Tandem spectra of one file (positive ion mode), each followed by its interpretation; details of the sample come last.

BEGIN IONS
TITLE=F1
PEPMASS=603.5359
81.070 16 C6H9+
83.085 12 C6H11+
85.101 9 C6H13+
87.044 11 C4H7O2+
89.060 100
90.063 15
95.085 20 C7H11+
97.101 8 C7H13+
109.101 9 C8H13+
117.092 6 C6H13O2+
121.101 11 C9H13+
128.134 5
133.086 42
134.089 10
135.116 6 C10H15+
177.113 10
186.050 5
200.812 4
471.518 5
603.539 22 C39H71O4+ (precursor)
END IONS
Likely formula C39H72O5 ([M+H-H2O]+, ion C39H71O4+). Class: Glycerolipids. This scan alone may not settle the call. Observed at 588 s.

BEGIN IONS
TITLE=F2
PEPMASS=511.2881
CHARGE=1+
70.065 100 C4H8N+
86.096 10 C5H12N+
114.131 5
115.086 6 C5H11N2O+
127.087 65 C6H11N2O+
155.082 34 C7H11N2O2+
173.091 6
183.150 56 C10H19N2O+
187.108 24 C8H15N2O3+
226.119 15 C10H16N3O3+
229.155 10 C11H21N2O3+
244.130 16
268.167 8
308.706 6
311.208 19
339.202 11 C16H27N4O4+
368.231 6
396.225 11 C18H30N5O5+
511.292 8 C23H39N6O7+ (precursor)
END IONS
Best ion formula, uncertain: C23H39N6O7+. Observed at 52 s.
Candidates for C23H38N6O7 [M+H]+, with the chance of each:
- CC(C)CC(NC(=O)C1CCCN1C(=O)CN)C(=O)NCC(=O)N1CCCC1C(=O)NC(C)C(=O)O (in silico): 0.10
- none of these: 0.90

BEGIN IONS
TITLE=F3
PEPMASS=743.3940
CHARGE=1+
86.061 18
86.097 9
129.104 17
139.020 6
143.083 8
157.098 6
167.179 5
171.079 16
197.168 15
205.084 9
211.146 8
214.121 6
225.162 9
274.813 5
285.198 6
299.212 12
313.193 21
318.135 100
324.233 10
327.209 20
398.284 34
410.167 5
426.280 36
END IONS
Small ions: 167.179 C12H23+, 86.097 C5H12N+. Formula: undetermined. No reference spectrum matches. Observed at 53 s.

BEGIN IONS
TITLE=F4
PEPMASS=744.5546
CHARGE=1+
83.086 6 C6H11+
86.061 8
95.087 19
97.102 4 C7H13+
107.121 4
109.102 8
121.102 6
128.136 4
129.104 10
135.119 7
135.880 4
171.079 5
197.168 4
205.085 4
222.992 4
313.191 4 C17H30O3P+
314.196 4
318.136 28 C18H23O3P+•
319.139 17
325.235 5 C19H33O4+
327.204 5
328.212 5 C17H30NO5+
341.814 4
368.099 4
398.283 8
399.285 10 C19H44O6P+
426.277 7 C23H41NO4P+
427.284 12
603.546 100 C36H76O4P+
END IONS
Probably PA 38:3, C41H75O8P, as [M+NH4]+. Observed at 52 s.

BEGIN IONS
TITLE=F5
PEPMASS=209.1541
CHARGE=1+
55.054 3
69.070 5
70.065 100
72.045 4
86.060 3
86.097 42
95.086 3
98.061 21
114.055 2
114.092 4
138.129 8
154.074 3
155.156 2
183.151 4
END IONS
Small ions: 86.097 C5H12N+. Formula: undetermined. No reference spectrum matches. Observed at 227 s.

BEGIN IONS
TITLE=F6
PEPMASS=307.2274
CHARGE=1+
58.970 5
67.054 6 C5H7+
69.070 7 C5H9+
71.085 9 C5H11+
79.054 5 C6H7+
81.070 13 C6H9+
93.070 11 C7H9+
95.086 11 C7H11+
105.070 6 C8H9+
107.086 6 C8H11+
109.065 31 C7H9O+
119.086 6 C9H11+
121.102 6 C9H13+
161.132 5 C12H17+
165.128 100 C11H17O+
187.898 5
255.883 5
307.228 11 C19H31O3+ (precursor)
END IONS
Best ion formula, uncertain: C19H31O3+. The call may need more than this one scan. Observed at 584 s.

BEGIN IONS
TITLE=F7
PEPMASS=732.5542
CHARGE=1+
83.086 8 C6H11+
95.086 13 C7H11+
109.103 10
123.118 6
196.223 5
262.135 6
294.735 6
313.275 5 C19H37O3+
466.529 5
591.545 100 C35H76O4P+
END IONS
Best ion formula, uncertain: C40H79NO8P+. The call may need more than this one scan. Observed at 334 s.

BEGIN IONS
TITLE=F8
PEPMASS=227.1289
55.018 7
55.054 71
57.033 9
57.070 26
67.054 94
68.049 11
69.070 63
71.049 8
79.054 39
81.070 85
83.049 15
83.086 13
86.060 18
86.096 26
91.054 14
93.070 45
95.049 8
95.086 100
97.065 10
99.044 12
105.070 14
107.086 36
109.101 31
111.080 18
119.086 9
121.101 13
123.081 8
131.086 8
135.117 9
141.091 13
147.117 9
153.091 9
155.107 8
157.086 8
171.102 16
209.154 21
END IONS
Precursor loses C5H8O4 to 95.086, C6H10O4 to 81.070. Small ions: 171.102 C9H15O3+, 157.086 C8H13O3+, 155.107 C9H15O2+, 147.117 C11H15+, 141.091 C8H13O2+, 135.117 C10H15+, 123.081 C8H11O+, 121.101 C9H13+, 119.086 C9H11+, 109.101 C8H13+, 107.086 C8H11+, 105.070 C8H9+, 95.086 C7H11+, 93.070 C7H9+, 91.054 C7H7+, 86.096 C5H12N+, 83.086 C6H11+, 81.070 C6H9+, 79.054 C6H7+, 69.070 C5H9+, 68.049 C4H6N+, 67.054 C5H7+, 57.070 C4H9+, 57.033 C3H5O+, 55.054 C4H7+, 55.018 C3H3O+. Formula: undetermined. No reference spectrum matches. Observed at 92 s.

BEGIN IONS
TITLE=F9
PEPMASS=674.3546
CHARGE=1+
87.044 7 C4H7O2+
89.060 100
91.952 6
96.008 6 C4H2NO2+
97.121 6
97.905 6
105.071 7
133.087 65
134.091 9
177.114 11
245.725 6
283.177 8 C13H23N4O3+
459.284 9 C26H39N2O5+
460.287 7
461.299 7
END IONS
Best ion formula, uncertain: C37H48N5O7+. The call may need more than this one scan. Observed at 614 s.
Candidates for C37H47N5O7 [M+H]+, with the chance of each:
- COn1cc(CC2NC(=O)C(CCCCCC(=O)C(C)O)NC(=O)C3CCCCN3C(=O)C(Cc3ccccc3)NC2=O)c2ccccc21 (in silico): 0.11
- none of these: 0.89

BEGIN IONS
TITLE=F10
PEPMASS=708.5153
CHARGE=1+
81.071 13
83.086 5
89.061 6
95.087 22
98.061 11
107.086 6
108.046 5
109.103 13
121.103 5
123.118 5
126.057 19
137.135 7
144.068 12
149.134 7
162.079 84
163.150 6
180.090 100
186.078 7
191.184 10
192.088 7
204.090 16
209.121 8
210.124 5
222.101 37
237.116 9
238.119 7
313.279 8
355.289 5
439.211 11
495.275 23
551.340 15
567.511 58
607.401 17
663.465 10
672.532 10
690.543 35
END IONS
Small ions: 107.086 C8H11+, 83.086 C6H11+. Formula: undetermined. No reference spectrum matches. Observed at 629 s.

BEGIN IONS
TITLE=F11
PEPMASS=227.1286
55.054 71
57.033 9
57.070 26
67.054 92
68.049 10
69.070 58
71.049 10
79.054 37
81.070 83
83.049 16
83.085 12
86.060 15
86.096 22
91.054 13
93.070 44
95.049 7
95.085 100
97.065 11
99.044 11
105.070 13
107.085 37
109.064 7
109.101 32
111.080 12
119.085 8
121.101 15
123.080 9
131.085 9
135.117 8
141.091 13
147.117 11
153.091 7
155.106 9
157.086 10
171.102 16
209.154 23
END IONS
Precursor loses C5H8O4 to 95.085, C6H10O4 to 81.070. Small ions: 147.117 C11H15+, 135.117 C10H15+, 121.101 C9H13+, 119.085 C9H11+, 109.101 C8H13+, 107.085 C8H11+, 105.070 C8H9+, 95.085 C7H11+, 93.070 C7H9+, 91.054 C7H7+, 86.096 C5H12N+, 83.085 C6H11+, 81.070 C6H9+, 79.054 C6H7+, 69.070 C5H9+, 68.049 C4H6N+, 67.054 C5H7+, 57.070 C4H9+, 57.033 C3H5O+, 55.054 C4H7+. Formula: undetermined. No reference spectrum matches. Observed at 49 s.

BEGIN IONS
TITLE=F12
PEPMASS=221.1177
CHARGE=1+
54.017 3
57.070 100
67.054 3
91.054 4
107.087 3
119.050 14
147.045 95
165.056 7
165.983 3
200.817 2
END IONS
Best ion formula, uncertain: C13H17O3+. Another ion of the same compound would help confirm this. Observed at 576 s.

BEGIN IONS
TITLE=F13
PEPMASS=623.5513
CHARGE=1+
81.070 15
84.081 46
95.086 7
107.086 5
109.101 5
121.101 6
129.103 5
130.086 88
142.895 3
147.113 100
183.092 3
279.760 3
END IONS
Tentative formulas, best first: C41H71N2O2+ (92% of fragment height). Top candidate: [M+H]+ of C41H70N2O2. Assuming C41H71N2O2+: assigned ions: 147.113 C6H15N2O2+, 130.086 C6H12NO2+, 129.103 C6H13N2O+, 121.101 C9H13+, 109.101 C8H13+, 107.086 C8H11+, 95.086 C7H11+, 84.081 C5H10N+, 81.070 C6H9+. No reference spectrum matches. Observed at 607 s.

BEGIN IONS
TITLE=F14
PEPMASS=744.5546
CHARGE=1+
83.086 6
87.045 11
89.061 100
95.087 9
97.102 3
109.102 6
121.103 3
131.072 4
133.088 59
135.119 4
175.098 3
177.115 17
221.141 6
244.915 3
299.740 3
327.210 3
547.344 22
603.540 4
604.549 7
605.551 69 C39H73O4+
629.891 3
END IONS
Best ion formula, uncertain: C41H79NO8P+. Class: Glycerophospholipids. This scan alone may not settle the call. Observed at 590 s.

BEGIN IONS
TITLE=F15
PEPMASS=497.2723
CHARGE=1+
70.065 100 C4H8N+
72.081 7 C4H10N+
84.044 4 C4H6NO+
86.096 4
127.087 51 C6H11N2O+
155.081 26 C7H11N2O2+
157.097 8 C7H13N2O2+
187.108 58 C8H15N2O3+
210.122 3
211.111 3
215.139 10 C10H19N2O3+
217.119 11
220.108 7 C11H14N3O2+
229.118 3
238.119 7 C11H16N3O3+
244.130 23
256.129 10 C11H18N3O4+
272.161 7 C12H22N3O4+
274.141 5 C11H20N3O5+
295.142 8
313.151 7 C13H21N4O5+
327.167 4 C14H23N4O5+
327.290 10
335.136 5
353.185 4
END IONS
[M+H]+ of C22H36N6O7; a weak lead is CC(NC(=O)C1CCCN1C(=O)CNC(=O)C(NC(=O)C1CCCN1C(=O)CN)C(C)C)C(=O)O or something close to it. Class: Polypeptides. Observed at 50 s.
Candidates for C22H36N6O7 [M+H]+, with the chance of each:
- CC(NC(=O)C1CCCN1C(=O)CNC(=O)C(NC(=O)C1CCCN1C(=O)CN)C(C)C)C(=O)O: 0.39
- none of these: 0.61

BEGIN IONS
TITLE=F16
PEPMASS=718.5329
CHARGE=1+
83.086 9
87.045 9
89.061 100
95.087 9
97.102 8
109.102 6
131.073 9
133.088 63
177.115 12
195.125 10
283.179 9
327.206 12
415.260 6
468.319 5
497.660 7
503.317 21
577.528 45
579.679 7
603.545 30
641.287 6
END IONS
Best ion formula, uncertain: C35H76NO13+. Observed at 571 s.

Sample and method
Mass spectrometer: Orbitrap ID-X
Method: Orbitrap ID-X LC-MS/MS
Run type: blank
Project: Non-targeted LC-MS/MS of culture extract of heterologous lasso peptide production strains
